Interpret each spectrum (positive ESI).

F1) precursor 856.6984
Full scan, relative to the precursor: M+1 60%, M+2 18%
dominant (>50%) | 397.385 [C29H49+]
intermediate (15-50%) | 398.385
minor (<15%) | 678.653; 644.582; 408.295; 407.276; 399.388; 397.350; 372.265; 297.250; 287.263; 285.256; 278.177; 263.254; 262.256; 207.138 [C13H19O2+]; 184.077; 165.166; 163.152; 162.133; 161.137; 149.140; 149.131; 147.117 [C11H15+]; 147.108; 135.118; 125.132; 110.102
What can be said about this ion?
[M+NH4]+ of C53H90O7: CCCCCC=CCC=CCCCCCCCC(=O)OCC1OC(OC2CCC3(C)C(=CCC4C3CCC3(C)C(C(C)CCC(CC)C(C)C)CCC43)C2)C(O)C(O)C1O, or an isomer much like it. This scan alone may not settle the call. Elutes at 359 s. CE 20.
Chance of each structure for C53H90O7 [M+NH4]+: CCCCCC=CCC=CCCCCCCCC(=O)OCC1OC(OC2CCC3(C)C(=CCC4C3CCC3(C)C(C(C)CCC(CC)C(C)C)CCC43)C2)C(O)C(O)C1O: 40%; CCCCCCCCCC=CCCCCCCCC(=O)OCC1OC(OC2CCC3(C)C(=CCC4C3CCC3(C)C(C(C)C=CC(C)C(C)C)CCC43)C2)C(O)C(O)C1O: 5%; CCCCCC=CCC=CCCCCCCCC(=O)OC1C(O)C(CO)OC(OC2CCC3(C)C(=CCC4C3CCC3(C)C(C(C)CCC(CC)C(C)C)CCC43)C2)C1O: 3%; CCCCCCC=CCC=CCCCCCCCC(=O)OCC1OC(OC2CCC3(C)C(=CCC4C3CCC3(C)C(C(C)CCC(C)C(C)C)CCC43)C2)C(O)C(O)C1O: 3%; something else: 49%

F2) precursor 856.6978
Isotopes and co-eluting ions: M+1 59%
dominant (>50%) | 397.384 [C29H49+]
intermediate (15-50%) | 398.391 [C29H50+•]
minor (<15%) | 838.725; 715.644 [C43H87O7+]; 426.281; 399.380; 398.348; 396.363; 395.371; 389.276; 389.262; 371.262; 313.288; 285.266; 260.226; 246.221; 229.195; 221.233; 190.159 [C13H20N+]; 189.159; 184.072; 175.147; 163.151; 161.139; 161.130; 149.135; 147.114; 135.120
What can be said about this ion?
Ion C53H94NO7+, likely [M+NH4]+ of C53H90O7; structure open. Elutes at 360 s. CE 20.
Chance of each structure for C53H90O7 [M+NH4]+: CCCCCC=CCC=CCCCCCCCC(=O)OCC1OC(OC2CCC3(C)C(=CCC4C3CCC3(C)C(C(C)CCC(CC)C(C)C)CCC43)C2)C(O)C(O)C1O: 23%; something else: 77%

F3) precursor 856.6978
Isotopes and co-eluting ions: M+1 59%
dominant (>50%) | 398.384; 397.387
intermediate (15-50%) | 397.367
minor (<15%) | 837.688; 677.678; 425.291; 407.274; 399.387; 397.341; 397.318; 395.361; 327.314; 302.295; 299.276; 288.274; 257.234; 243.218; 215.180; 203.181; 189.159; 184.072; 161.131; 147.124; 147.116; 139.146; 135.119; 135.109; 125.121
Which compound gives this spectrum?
The ion is C53H94NO7+. This scan alone may not settle the call. Much of the strong signal is not assigned to this ion. Elutes at 360 s. CE 20.

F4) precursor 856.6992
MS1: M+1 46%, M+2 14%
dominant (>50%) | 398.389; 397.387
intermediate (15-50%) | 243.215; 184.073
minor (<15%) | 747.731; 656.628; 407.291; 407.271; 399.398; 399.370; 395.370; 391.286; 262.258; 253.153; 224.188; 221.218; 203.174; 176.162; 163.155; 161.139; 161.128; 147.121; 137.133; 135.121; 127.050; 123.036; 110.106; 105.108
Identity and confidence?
The ion is C53H94NO7+. This scan alone may not settle the call. Much of the strong signal is not assigned to this ion. Elutes at 360 s. CE 20.

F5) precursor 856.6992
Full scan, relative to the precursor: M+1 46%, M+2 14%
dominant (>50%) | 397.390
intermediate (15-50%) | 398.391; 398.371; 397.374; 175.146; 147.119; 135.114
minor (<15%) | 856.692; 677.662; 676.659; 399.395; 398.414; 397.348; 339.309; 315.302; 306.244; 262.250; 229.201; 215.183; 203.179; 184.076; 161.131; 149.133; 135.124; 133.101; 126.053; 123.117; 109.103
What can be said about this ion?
The ion is C53H94NO7+. This scan alone may not settle the call. Elutes at 361 s. CE 20.

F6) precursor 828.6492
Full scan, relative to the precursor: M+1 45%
dominant (>50%) | 688.629; 687.623
intermediate (15-50%) | 687.660; 181.193
minor (<15%) | 828.640 [C47H91NO8P+ precursor]; 690.636; 689.642 [C45H85O4+]; 687.473; 461.387; 401.294; 397.377; 396.370; 395.374; 383.281; 311.280; 297.254; 291.268; 255.204; 206.179; 149.132; 139.136; 137.128; 135.113; 126.135; 123.113; 111.087; 109.100; 107.083
What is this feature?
The ion is C47H91NO8P+. This scan alone may not settle the call. Elutes at 362 s. CE 20.

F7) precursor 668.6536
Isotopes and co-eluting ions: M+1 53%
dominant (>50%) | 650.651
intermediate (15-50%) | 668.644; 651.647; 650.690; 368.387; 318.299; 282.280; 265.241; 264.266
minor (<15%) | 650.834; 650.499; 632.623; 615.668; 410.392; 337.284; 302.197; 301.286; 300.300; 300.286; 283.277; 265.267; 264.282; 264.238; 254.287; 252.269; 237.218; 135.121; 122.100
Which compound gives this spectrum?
The ion is C42H86NO4+. This scan alone may not settle the call. Elutes at 366 s. CE 20.

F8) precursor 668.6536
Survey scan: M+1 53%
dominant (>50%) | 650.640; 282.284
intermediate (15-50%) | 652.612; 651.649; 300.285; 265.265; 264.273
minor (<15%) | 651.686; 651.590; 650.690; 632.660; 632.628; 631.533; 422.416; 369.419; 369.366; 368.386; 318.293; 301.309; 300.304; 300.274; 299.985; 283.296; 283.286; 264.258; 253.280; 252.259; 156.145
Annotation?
Best ion formula, uncertain: C42H86NO4+. Elutes at 366 s. CE 20.

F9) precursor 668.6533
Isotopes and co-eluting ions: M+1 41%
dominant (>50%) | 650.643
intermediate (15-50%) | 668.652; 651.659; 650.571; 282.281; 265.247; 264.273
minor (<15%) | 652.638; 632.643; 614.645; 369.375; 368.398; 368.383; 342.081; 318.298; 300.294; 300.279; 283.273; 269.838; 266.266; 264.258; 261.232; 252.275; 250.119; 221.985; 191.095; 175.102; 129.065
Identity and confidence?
The ion is C42H86NO4+. This scan alone may not settle the call. Elutes at 366 s. CE 20.

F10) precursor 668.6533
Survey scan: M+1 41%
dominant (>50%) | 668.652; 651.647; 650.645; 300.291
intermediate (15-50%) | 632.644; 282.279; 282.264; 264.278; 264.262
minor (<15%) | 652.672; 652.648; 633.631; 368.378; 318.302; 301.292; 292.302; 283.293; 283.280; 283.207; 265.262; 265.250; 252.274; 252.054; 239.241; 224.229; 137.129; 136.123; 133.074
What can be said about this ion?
The ion is C42H86NO4+. This scan alone may not settle the call. Elutes at 366 s. CE 20.

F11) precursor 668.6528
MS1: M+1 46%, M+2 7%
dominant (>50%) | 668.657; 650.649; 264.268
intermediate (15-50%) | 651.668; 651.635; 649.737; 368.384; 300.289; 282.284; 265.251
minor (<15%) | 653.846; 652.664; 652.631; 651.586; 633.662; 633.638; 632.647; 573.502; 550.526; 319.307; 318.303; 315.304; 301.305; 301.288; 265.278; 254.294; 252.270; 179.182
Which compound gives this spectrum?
The ion is C42H86NO4+. This scan alone may not settle the call. Elutes at 367 s. CE 20.

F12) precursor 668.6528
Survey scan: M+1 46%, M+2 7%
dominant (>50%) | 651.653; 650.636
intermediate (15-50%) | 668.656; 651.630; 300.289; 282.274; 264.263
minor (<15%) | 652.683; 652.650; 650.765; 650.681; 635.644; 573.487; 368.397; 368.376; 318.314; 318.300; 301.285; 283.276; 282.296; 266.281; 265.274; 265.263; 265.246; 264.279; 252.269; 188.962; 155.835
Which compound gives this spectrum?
The ion is C42H86NO4+. This scan alone may not settle the call. Elutes at 367 s. CE 20.

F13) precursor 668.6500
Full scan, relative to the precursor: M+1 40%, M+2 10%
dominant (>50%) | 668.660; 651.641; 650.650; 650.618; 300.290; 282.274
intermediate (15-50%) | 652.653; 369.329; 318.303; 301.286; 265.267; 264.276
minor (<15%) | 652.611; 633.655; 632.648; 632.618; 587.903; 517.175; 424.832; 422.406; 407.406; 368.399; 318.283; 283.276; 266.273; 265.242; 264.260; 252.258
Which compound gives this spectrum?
Reads as inorganic or metal-containing ion. Elutes at 367 s. CE 20.

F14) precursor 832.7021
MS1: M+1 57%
dominant (>50%) | 397.385 [C29H49+]
intermediate (15-50%) | 398.384
minor (<15%) | 401.291 [C22H41O6+]; 400.778; 399.398 [C29H51+]; 398.399 [C25H52NO2+]; 397.339; 397.303; 384.277; 315.301; 257.239; 243.217; 239.246; 233.220; 221.225; 215.186; 203.178; 189.164; 175.146; 163.155; 161.142; 149.132; 147.117 [C11H15+]; 145.047; 135.113; 119.092; 109.096; 107.088
Which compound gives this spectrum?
Likely Sitoindoside I, CCCCCCCCCCCCCCCC(=O)OCC1OC(OC2CCC3(C)C(=CCC4C3CCC3(C)C(C(C)CCC(CC)C(C)C)CCC43)C2)C(O)C(O)C1O or a close isomer (C51H90O7, [M+NH4]+). Class: Steroids and steroid derivatives. Elutes at 368 s. CE 20.
Chance of each structure for C51H90O7 [M+NH4]+: Sitoindoside I, CCCCCCCCCCCCCCCC(=O)OCC1OC(OC2CCC3(C)C(=CCC4C3CCC3(C)C(C(C)CCC(CC)C(C)C)CCC43)C2)C(O)C(O)C1O: 45%; CCCCCCCCCCCCCCCC(=O)OCC1OC(O)C(O)C(OC2CCC3(C)C(=CCC4C3CCC3(C)C(C(C)CCC(CC)C(C)C)CCC43)C2)C1O: 7%; CCCCCCCCCCCCCCCC(=O)OC1C(OC2CCC3(C)C(=CCC4C3CCC3(C)C(C(C)CCC(CC)C(C)C)CCC43)C2)OC(CO)C(O)C1O: 3%; something else: 45%

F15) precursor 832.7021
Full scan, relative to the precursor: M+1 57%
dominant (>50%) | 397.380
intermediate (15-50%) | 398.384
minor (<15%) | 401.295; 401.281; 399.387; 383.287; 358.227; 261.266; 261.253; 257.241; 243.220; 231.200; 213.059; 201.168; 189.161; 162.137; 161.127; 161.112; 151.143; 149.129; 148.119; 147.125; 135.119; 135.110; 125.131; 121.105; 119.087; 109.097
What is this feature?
The ion is C51H94NO7+. This scan alone may not settle the call. Elutes at 368 s. CE 20.

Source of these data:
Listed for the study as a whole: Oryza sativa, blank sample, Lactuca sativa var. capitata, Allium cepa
MS platform: Waters Xevo G2 Q-Tof
Sample: tissue: fruit storage parenchyma(fruit flesh); organism: Musa x paradisiaca
Data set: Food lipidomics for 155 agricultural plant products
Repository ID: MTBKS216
